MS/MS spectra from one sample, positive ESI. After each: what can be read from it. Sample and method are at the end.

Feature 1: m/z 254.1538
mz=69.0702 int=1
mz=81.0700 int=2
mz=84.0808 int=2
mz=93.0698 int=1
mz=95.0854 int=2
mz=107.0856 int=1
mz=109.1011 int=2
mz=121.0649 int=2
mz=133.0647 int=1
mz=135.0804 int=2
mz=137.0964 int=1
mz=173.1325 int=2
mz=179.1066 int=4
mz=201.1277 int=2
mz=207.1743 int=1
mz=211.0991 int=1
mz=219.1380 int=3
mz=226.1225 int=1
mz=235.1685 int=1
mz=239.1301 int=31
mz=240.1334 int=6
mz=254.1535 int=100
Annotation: Ion formula probably C17H20NO+. (p = 0.74). RT 3.2 min.
Peak formulas, by exact mass: m/z 81.0700 C6H9+; m/z 84.0808 C5H10N+; m/z 93.0698 C7H9+; m/z 95.0854 C7H11+; m/z 107.0856 C8H11+; m/z 109.1011 C8H13+; m/z 121.0649 C8H9O+; m/z 133.0647 C9H9O+; m/z 135.0804 C9H11O+; m/z 137.0964 C9H13O+; m/z 173.1325 C13H17+ (C4H3NO lost); m/z 201.1277 C14H17O+ (C3H3N lost); m/z 226.1225 C15H16NO+ (C2H4 lost); m/z 254.1535 C17H20NO+ (precursor)

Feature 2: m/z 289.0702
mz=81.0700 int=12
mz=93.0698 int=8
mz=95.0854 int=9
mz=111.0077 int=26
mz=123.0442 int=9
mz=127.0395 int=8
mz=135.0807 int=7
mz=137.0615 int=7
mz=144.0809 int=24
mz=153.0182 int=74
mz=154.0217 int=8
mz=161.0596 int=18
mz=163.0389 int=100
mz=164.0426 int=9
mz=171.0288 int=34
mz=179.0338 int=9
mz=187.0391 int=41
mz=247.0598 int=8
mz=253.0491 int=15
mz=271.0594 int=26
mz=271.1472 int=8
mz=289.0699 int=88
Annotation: [M+H]+ of C15H12O6; a weak lead is 2',3,4,4',6'-pentahydroxychalcone, O=C(C=Cc1ccc(O)c(O)c1)c1c(O)cc(O)cc1O or something close to it. (p = 0.69). RT 3.2 min.
Peak formulas, by exact mass: m/z 93.0698 C7H9+; m/z 111.0077 C5H3O3+; m/z 123.0442 C7H7O2+; m/z 127.0395 C6H7O3+; m/z 153.0182 C7H5O4+; m/z 161.0596 C10H9O2+; m/z 163.0389 C9H7O3+; m/z 171.0288 C7H7O5+; m/z 179.0338 C9H7O4+; m/z 187.0391 C11H7O3+; m/z 247.0598 C13H11O5+ (C2H2O lost); m/z 253.0491 C15H9O4+ (2 H2O lost); m/z 271.0594 C15H11O5+ (H2O lost); m/z 289.0699 C15H13O6+ (precursor)
Structure candidates for C15H12O6 [M+H]+, most likely first: 2',3,4,4',6'-pentahydroxychalcone, O=C(C=Cc1ccc(O)c(O)c1)c1c(O)cc(O)cc1O, p=0.18; Eriodictyol, O=C1CC(c2ccc(O)c(O)c2)Oc2cc(O)cc(O)c21, p=0.07; O=C(C=Cc1ccc(O)cc1O)c1c(O)cc(O)cc1O, p=0.03; something else, p=0.72

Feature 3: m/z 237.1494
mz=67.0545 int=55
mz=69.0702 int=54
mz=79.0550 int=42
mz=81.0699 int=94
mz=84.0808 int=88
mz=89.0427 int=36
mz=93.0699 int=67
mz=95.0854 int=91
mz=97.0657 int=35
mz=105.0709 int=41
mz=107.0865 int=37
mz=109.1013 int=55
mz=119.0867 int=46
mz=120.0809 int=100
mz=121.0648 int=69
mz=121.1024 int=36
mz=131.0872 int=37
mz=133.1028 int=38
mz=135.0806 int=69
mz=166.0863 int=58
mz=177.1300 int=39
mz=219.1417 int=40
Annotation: Low-mass fragments fit 119.0867 C9H11+, 109.1013 C8H13+, 107.0865 C8H11+, 105.0709 C8H9+, 97.0657 C6H9O+, 95.0854 C7H11+, 93.0699 C7H9+, 84.0808 C5H10N+, 81.0699 C6H9+, 79.0550 C6H7+, 69.0702 C5H9+, 67.0545 C5H7+. Possible markers: 84.0808 (lysine or pipecolate immonium). Formula: undetermined. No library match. RT 3.2 min.

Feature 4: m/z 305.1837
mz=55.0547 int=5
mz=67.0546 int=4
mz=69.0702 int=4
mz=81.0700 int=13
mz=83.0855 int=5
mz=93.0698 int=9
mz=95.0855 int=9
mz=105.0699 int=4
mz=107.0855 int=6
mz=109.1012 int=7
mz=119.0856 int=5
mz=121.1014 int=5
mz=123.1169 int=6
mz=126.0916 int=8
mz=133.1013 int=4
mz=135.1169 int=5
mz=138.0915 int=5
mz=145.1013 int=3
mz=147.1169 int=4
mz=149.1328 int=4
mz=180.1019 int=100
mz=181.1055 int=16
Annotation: Ion formula probably C17H25N2O3+. This scan alone may not settle the call. (p = 0.66). RT 3.2 min.
Peak formulas, by exact mass: m/z 55.0547 C4H7+; m/z 67.0546 C5H7+; m/z 69.0702 C5H9+; m/z 81.0700 C6H9+; m/z 83.0855 C6H11+; m/z 93.0698 C7H9+; m/z 95.0855 C7H11+; m/z 105.0699 C8H9+; m/z 107.0855 C8H11+; m/z 109.1012 C8H13+; m/z 119.0856 C9H11+; m/z 123.1169 C9H15+; m/z 126.0916 C7H12NO+; m/z 135.1169 C10H15+; m/z 138.0915 C8H12NO+; m/z 147.1169 C11H15+; m/z 180.1019 C10H14NO2+

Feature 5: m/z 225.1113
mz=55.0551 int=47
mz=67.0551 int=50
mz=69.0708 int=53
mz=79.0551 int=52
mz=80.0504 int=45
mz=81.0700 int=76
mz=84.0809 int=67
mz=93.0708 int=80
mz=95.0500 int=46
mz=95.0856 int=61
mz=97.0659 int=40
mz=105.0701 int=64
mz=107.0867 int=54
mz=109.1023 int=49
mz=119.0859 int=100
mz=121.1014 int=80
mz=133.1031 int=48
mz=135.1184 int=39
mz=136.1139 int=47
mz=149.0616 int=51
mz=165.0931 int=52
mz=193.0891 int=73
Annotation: Low-mass fragments fit 119.0859 C9H11+, 109.1023 C8H13+, 105.0701 C8H9+, 97.0659 C6H9O+, 95.0856 C7H11+, 95.0500 C6H7O+, 93.0708 C7H9+, 84.0809 C5H10N+, 81.0700 C6H9+, 80.0504 C5H6N+, 79.0551 C6H7+, 69.0708 C5H9+, 67.0551 C5H7+, 55.0551 C4H7+. Possible markers: 84.0809 (lysine or pipecolate immonium). Formula: undetermined. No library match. RT 3.2 min.

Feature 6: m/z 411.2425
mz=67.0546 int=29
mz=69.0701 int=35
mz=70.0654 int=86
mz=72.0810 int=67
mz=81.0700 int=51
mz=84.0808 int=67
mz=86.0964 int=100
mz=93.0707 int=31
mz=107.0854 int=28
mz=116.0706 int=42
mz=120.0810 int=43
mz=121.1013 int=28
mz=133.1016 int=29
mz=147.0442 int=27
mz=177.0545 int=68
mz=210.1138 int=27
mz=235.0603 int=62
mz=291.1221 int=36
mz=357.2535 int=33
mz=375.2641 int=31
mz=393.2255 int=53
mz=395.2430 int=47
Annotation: Neutral losses: HCl to 375.2641. Low-mass fragments fit 133.1016 C10H13+, 120.0810 C8H10N+, 116.0706 C5H10NO2+, 107.0854 C8H11+, 93.0707 C7H9+, 86.0964 C5H12N+, 84.0808 C5H10N+, 81.0700 C6H9+, 72.0810 C4H10N+, 70.0654 C4H8N+, 69.0701 C5H9+, 67.0546 C5H7+. Possible markers: 120.0810 (phenylalanine immonium), 86.0964 (leucine or isoleucine immonium), 84.0808 (lysine or pipecolate immonium). Formula: undetermined. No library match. RT 3.2 min.

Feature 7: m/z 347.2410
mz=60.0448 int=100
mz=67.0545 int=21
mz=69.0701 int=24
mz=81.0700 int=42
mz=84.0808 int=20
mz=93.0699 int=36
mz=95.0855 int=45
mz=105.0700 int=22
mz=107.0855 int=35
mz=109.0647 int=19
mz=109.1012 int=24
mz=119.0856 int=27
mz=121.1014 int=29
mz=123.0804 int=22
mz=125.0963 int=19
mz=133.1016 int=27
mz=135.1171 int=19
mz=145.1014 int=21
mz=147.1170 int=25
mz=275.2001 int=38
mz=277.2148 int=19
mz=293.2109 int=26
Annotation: Neutral losses: 3 H2O to 293.2109. Low-mass fragments fit 147.1170 C11H15+, 145.1014 C11H13+, 135.1171 C10H15+, 133.1016 C10H13+, 119.0856 C9H11+, 109.1012 C8H13+, 107.0855 C8H11+, 105.0700 C8H9+, 95.0855 C7H11+, 93.0699 C7H9+, 84.0808 C5H10N+, 81.0700 C6H9+, 69.0701 C5H9+, 67.0545 C5H7+, 60.0448 C2H6NO+. Possible markers: 84.0808 (lysine or pipecolate immonium). Formula: undetermined. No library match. RT 3.2 min.

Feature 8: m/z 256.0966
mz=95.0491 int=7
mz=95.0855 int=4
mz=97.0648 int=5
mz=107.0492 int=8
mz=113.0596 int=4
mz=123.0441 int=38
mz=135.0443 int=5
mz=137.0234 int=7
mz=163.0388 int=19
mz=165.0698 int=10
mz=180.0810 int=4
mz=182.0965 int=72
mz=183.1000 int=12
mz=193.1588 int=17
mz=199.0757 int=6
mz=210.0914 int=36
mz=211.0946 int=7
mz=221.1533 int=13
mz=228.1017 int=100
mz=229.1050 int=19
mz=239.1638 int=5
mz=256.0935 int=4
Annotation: Likely formula C15H13NO3 ([M+H]+, ion C15H14NO3+). (p = 0.85). RT 3.3 min.
Peak formulas, by exact mass: m/z 95.0491 C6H7O+; m/z 97.0648 C6H9O+; m/z 107.0492 C7H7O+; m/z 123.0441 C7H7O2+; m/z 135.0443 C8H7O2+; m/z 137.0234 C7H5O3+; m/z 163.0388 C9H7O3+ (C6H7N lost); m/z 165.0698 C13H9+ (C2H5NO3 lost); m/z 180.0810 C13H10N+ (C2H4O3 lost); m/z 182.0965 C13H12N+ (C2H2O3 lost); m/z 199.0757 C13H11O2+ (C2H3NO lost); m/z 210.0914 C14H12NO+ (CH2O2 lost); m/z 228.1017 C14H14NO2+ (CO lost)

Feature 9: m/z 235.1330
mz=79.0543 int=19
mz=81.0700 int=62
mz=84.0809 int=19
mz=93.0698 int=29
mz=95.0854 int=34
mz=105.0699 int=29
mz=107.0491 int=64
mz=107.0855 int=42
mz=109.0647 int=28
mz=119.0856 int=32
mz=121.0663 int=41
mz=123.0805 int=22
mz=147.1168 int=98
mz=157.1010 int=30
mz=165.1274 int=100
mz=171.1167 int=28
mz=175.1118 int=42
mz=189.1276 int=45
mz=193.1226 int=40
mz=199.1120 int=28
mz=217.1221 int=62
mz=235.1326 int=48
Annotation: Neutral losses: H2O to 217.1221, C2H2O to 193.1226, CH2O2 to 189.1276, C2H4O2 to 175.1118. Low-mass fragments fit 171.1167 C13H15+, 157.1010 C12H13+, 147.1168 C11H15+, 119.0856 C9H11+, 107.0855 C8H11+, 105.0699 C8H9+, 95.0854 C7H11+, 93.0698 C7H9+, 84.0809 C5H10N+, 81.0700 C6H9+, 79.0543 C6H7+. Possible markers: 84.0809 (lysine or pipecolate immonium). Formula: undetermined. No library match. RT 3.3 min.

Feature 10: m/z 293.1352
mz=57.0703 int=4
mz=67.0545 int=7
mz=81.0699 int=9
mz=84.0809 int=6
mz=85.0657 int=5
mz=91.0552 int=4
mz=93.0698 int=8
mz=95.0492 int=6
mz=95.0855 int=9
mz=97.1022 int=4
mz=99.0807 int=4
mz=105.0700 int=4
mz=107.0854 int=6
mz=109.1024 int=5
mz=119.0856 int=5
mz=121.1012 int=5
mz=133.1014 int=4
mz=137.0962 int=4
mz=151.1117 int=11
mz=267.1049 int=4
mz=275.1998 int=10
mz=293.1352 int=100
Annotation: Low-mass fragments fit 133.1014 C10H13+, 119.0856 C9H11+, 109.1024 C8H13+, 107.0854 C8H11+, 105.0700 C8H9+, 97.1022 C7H13+, 95.0855 C7H11+, 93.0698 C7H9+, 91.0552 C7H7+, 85.0657 C5H9O+, 84.0809 C5H10N+, 81.0699 C6H9+, 67.0545 C5H7+, 57.0703 C4H9+. Possible markers: 91.0552 (benzyl or tropylium), 84.0809 (lysine or pipecolate immonium). Formula: undetermined. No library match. RT 3.3 min.

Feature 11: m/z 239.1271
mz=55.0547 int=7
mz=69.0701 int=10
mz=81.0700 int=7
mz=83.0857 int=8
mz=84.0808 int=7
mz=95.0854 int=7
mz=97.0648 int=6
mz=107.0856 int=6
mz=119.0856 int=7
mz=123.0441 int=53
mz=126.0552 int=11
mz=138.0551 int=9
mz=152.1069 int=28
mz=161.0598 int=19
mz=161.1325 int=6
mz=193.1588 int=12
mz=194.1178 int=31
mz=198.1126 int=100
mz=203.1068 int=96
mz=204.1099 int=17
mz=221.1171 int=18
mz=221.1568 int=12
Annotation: Ion formula probably C13H19O4+. Possibly formed in the source. Much of the strong signal is not assigned to this ion. RT 3.3 min.

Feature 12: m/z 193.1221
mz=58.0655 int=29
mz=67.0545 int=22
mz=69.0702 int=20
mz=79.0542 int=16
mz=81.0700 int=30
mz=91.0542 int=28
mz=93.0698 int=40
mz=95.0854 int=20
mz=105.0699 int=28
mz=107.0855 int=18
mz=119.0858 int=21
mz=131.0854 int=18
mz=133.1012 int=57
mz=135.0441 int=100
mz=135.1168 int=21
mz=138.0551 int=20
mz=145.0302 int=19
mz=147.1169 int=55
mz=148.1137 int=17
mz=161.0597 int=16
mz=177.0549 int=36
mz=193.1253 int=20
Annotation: Likely formula C12H16O2 ([M+H]+, ion C12H17O2+). This scan alone may not settle the call. (p = 0.89). RT 3.3 min.
Peak formulas, by exact mass: m/z 67.0545 C5H7+; m/z 69.0702 C5H9+; m/z 79.0542 C6H7+; m/z 81.0700 C6H9+; m/z 91.0542 C7H7+; m/z 93.0698 C7H9+; m/z 95.0854 C7H11+ (C5H6O2 lost); m/z 105.0699 C8H9+ (C4H8O2 lost); m/z 107.0855 C8H11+ (C4H6O2 lost); m/z 119.0858 C9H11+ (C3H6O2 lost); m/z 131.0854 C10H11+ (C2H6O2 lost); m/z 133.1012 C10H13+ (C2H4O2 lost); m/z 135.0441 C8H7O2+ (C4H10 lost); m/z 135.1168 C10H15+ (C2H2O2 lost); m/z 147.1169 C11H15+ (CH2O2 lost)
Structure candidates for C12H16O2 [M+H]+, most likely first: Senkyunolide A, CCCCC1OC(=O)C2=C1CCC=C2, p=0.33; 5-methyl-2-oxatricyclo[6.3.1.04,12]dodec-7-en-3-one, CC1CC=C2CCCC3OC(=O)C1C23, p=0.07; CCC1(C)C2OC(=O)C3C=CCCC321, p=0.03; something else, p=0.57

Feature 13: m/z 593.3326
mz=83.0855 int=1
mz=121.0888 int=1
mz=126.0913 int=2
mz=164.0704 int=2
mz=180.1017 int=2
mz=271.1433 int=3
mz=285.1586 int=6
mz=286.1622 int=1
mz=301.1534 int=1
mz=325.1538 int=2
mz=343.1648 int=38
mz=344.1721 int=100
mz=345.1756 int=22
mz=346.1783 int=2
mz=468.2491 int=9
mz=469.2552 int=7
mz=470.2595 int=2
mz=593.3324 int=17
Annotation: Likely formula C33H44N4O6 ([M+H]+, ion C33H45N4O6+). Class: Tetrapyrroles and derivatives. (p = 0.74). RT 3.3 min.
Peak formulas, by exact mass: m/z 285.1586 C17H21N2O2+; m/z 343.1648 C19H23N2O4+; m/z 468.2491 C26H34N3O5+; m/z 469.2552 C28H37O6+; m/z 593.3324 C33H45N4O6+ (precursor)
Structure candidates for C33H44N4O6 [M+H]+, most likely first: CCC1=C(C)C(Cc2[nH]c(C=C3N=C(CC4NC(=O)C(C)C4CC)C(C)=C3CCC(=O)O)c(CCC(=O)O)c2C)NC1=O (in silico), p=0.16; something else, p=0.84

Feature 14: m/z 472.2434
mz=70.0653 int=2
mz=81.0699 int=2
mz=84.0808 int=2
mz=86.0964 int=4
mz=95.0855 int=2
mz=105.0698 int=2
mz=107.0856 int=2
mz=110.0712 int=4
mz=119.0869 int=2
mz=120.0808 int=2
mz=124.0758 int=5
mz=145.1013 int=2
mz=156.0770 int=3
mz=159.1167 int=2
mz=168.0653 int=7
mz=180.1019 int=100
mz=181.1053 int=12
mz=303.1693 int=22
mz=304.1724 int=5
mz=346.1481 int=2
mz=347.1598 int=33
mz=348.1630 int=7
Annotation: Formula candidates: C25H34N3O6+ (score 0.15, explains 92%). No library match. RT 3.3 min.

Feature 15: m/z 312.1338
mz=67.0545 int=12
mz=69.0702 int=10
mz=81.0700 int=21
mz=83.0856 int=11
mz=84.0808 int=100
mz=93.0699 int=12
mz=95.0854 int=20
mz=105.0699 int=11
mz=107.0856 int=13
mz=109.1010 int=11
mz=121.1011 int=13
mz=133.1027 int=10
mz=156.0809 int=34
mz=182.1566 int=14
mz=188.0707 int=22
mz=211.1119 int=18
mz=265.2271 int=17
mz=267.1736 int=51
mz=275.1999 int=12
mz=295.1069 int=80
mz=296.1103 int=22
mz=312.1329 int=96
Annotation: Ion formula probably C17H18N3O3+. (p = 0.89). RT 3.3 min.
Peak formulas, by exact mass: m/z 67.0545 C5H7+; m/z 69.0702 C5H9+; m/z 81.0700 C6H9+; m/z 83.0856 C6H11+; m/z 84.0808 C5H10N+; m/z 93.0699 C7H9+; m/z 95.0854 C7H11+; m/z 105.0699 C8H9+; m/z 107.0856 C8H11+; m/z 109.1010 C8H13+; m/z 156.0809 C11H10N+; m/z 188.0707 C11H10NO2+; m/z 211.1119 C15H15O+; m/z 295.1069 C17H15N2O3+ (NH3 lost); m/z 312.1329 C17H18N3O3+ (precursor)

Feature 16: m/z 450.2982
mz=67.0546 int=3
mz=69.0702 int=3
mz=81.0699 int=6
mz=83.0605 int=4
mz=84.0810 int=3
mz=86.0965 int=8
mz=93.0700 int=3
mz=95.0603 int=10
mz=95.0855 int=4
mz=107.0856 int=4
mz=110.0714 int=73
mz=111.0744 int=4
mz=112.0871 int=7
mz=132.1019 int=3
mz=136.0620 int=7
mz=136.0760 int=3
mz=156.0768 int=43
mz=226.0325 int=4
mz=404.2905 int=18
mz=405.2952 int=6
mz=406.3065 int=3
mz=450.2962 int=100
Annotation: Likely formula C24H39N3O5 ([M+H]+, ion C24H40N3O5+). Class: Carboxylic acids and derivatives. This scan alone may not settle the call. (p = 0.72). RT 3.3 min.
Peak formulas, by exact mass: m/z 81.0699 C6H9+; m/z 83.0605 C4H7N2+; m/z 84.0810 C5H10N+; m/z 86.0965 C5H12N+; m/z 93.0700 C7H9+; m/z 95.0603 C5H7N2+; m/z 95.0855 C7H11+; m/z 107.0856 C8H11+; m/z 110.0714 C5H8N3+; m/z 112.0871 C5H10N3+; m/z 132.1019 C6H14NO2+; m/z 136.0760 C8H10NO+; m/z 156.0768 C6H10N3O2+; m/z 404.2905 C23H38N3O3+ (CH2O2 lost); m/z 406.3065 C23H40N3O3+ (CO2 lost); m/z 450.2962 C24H40N3O5+ (precursor)

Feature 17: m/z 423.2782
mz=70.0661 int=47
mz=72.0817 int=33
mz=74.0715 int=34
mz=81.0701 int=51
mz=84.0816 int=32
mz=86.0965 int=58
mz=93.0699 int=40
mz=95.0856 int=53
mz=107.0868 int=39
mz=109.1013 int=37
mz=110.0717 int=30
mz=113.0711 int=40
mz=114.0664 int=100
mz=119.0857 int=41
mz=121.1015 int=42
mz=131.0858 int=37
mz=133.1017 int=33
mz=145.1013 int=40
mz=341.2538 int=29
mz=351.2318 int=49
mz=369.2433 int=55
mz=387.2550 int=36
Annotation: Neutral losses: 2 H2O to 387.2550. Low-mass fragments fit 145.1013 C11H13+, 133.1017 C10H13+, 131.0858 C10H11+, 119.0857 C9H11+, 113.0711 C5H9N2O+, 109.1013 C8H13+, 107.0868 C8H11+, 95.0856 C7H11+, 93.0699 C7H9+, 86.0965 C5H12N+, 84.0816 C5H10N+, 81.0701 C6H9+, 74.0715 C2H8N3+, 72.0817 C4H10N+, 70.0661 C4H8N+. Possible markers: 86.0965 (leucine or isoleucine immonium), 84.0816 (lysine or pipecolate immonium), 70.0661 (proline immonium). Formula: undetermined. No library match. RT 3.3 min.

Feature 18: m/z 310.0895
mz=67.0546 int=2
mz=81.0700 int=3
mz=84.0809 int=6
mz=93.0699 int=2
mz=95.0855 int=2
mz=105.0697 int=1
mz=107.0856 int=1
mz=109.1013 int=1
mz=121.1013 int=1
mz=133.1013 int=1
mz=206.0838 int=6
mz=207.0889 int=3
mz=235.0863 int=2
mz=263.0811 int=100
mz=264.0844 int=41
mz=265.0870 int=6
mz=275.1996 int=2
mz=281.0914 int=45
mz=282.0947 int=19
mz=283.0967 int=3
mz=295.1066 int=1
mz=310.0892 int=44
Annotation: Ion formula probably C17H13N2O4+. The selected precursor is its M+1 isotope peak. (p = 0.73). RT 3.3 min.

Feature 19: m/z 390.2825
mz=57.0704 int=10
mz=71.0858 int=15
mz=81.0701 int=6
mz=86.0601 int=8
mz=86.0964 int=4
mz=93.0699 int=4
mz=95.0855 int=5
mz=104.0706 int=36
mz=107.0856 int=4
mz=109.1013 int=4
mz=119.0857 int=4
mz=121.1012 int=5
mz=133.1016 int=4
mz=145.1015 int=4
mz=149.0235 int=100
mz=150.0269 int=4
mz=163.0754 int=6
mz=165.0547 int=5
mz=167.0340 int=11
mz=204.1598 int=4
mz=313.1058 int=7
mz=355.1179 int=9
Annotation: Low-mass fragments fit 104.0706 C4H10NO2+, 95.0855 C7H11+, 86.0601 C4H8NO+, 81.0701 C6H9+, 71.0858 C5H11+, 57.0704 C4H9+. Formula: undetermined. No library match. RT 3.3 min.

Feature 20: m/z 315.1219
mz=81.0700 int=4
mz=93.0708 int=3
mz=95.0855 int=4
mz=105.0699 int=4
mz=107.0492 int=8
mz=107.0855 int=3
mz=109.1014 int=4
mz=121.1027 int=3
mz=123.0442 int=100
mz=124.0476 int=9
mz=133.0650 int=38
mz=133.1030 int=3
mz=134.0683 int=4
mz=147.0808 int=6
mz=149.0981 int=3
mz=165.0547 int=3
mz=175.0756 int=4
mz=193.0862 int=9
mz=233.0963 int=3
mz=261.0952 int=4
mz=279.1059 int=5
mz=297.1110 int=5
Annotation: Likely formula C18H18O5 ([M+H]+, ion C18H19O5+). (p = 0.83). RT 3.3 min.
Peak formulas, by exact mass: m/z 107.0492 C7H7O+; m/z 123.0442 C7H7O2+; m/z 133.0650 C9H9O+; m/z 147.0808 C10H11O+; m/z 193.0862 C11H13O3+; m/z 297.1110 C18H17O4+ (H2O lost)
Structure candidates for C18H18O5 [M+H]+, most likely first: 4-Hydroxyenterolactone, O=C1OCC(Cc2cccc(O)c2)C1Cc1ccc(O)c(O)c1, p=0.22; something else, p=0.78

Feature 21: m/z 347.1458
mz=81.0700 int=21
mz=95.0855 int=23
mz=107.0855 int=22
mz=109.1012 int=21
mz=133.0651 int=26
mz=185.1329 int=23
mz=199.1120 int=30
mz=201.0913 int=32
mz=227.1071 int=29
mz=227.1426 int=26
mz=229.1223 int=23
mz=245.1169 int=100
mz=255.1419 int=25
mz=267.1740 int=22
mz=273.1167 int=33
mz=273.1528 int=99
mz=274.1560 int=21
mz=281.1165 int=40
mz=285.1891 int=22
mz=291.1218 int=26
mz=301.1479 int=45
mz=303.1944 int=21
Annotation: Low-mass fragments fit 109.1012 C8H13+, 107.0855 C8H11+, 95.0855 C7H11+, 81.0700 C6H9+. Formula: undetermined. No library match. RT 3.4 min.

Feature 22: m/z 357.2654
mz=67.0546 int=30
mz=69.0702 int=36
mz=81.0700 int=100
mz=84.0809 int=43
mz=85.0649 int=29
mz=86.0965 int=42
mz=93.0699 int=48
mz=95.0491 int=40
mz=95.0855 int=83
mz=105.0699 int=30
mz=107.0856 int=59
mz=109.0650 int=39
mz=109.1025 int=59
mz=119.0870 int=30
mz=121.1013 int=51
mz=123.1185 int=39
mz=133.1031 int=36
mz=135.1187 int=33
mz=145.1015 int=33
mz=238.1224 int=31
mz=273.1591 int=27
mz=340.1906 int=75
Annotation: Low-mass fragments fit 145.1015 C11H13+, 109.1025 C8H13+, 107.0856 C8H11+, 105.0699 C8H9+, 95.0855 C7H11+, 93.0699 C7H9+, 86.0965 C5H12N+, 84.0809 C5H10N+, 81.0700 C6H9+, 69.0702 C5H9+, 67.0546 C5H7+. Possible markers: 86.0965 (leucine or isoleucine immonium), 84.0809 (lysine or pipecolate immonium). Formula: undetermined. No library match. RT 3.4 min.

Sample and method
Organism or sample type: Mus musculus
Acquired on: Q-Exactive
Preparation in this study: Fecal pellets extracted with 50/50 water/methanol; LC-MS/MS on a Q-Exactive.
Sample metadata: extract: 50/50 water/methanol; time: collection 1; dose: 4 weeks; genotype: LDLR knockout; latitude and longitude as deposited: 32.84 N, 117.26 W; setting: In chamber; treatment: intermittent hypoxia (IHH); medium: high-fat diet; cage: 10; material: feces
Data set: Mouse Fecal Metabolites
Repository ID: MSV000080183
